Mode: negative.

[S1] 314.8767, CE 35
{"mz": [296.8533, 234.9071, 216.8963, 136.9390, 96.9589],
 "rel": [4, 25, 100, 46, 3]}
Reads as inorganic or metal-containing ion. Confidence 0.80. The spectrum may be mixed. It comes off at 882 s.

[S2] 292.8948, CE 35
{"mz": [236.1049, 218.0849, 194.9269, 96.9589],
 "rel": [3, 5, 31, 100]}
Reads as inorganic or metal-containing ion. Confidence 0.80. It comes off at 885 s.

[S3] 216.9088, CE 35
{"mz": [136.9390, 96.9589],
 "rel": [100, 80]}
Reads as inorganic or metal-containing ion. A better scan would help confirm this. Confidence 0.78. The spectrum may be mixed. It comes off at 884 s.

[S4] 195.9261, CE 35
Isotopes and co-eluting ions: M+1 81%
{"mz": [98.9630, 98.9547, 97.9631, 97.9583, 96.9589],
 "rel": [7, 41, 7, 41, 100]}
Reads as inorganic or metal-containing ion. Confidence 0.80. It comes off at 884 s.

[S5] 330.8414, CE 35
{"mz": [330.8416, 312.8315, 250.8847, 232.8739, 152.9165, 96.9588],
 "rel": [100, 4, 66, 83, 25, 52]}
Reads as inorganic or metal-containing ion. Confidence 0.80. It comes off at 886 s.

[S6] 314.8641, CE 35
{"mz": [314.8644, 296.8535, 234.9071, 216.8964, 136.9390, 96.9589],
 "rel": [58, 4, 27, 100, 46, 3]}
Reads as inorganic or metal-containing ion. Confidence 0.80. It comes off at 881 s.

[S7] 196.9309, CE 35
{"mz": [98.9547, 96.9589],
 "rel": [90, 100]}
Reads as inorganic or metal-containing ion. Confidence 0.80. The spectrum may be mixed. It comes off at 884 s.

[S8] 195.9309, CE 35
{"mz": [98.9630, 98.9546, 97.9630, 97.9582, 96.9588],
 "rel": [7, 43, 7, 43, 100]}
Reads as inorganic or metal-containing ion. Confidence 0.80. The spectrum may be mixed. It comes off at 885 s.

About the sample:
MS platform: Q Exactive
Sample metadata: method: HILIC negative mode DDA; setting: Puget Sound seawater, 8 m depth, summer; latitude and longitude as deposited: 48.15 N, 123.01 W; treatment: 13C7,15N-labelled homarine; material: marine particulate matter on filter; dose: 90 nM; time: 6 hours
Project: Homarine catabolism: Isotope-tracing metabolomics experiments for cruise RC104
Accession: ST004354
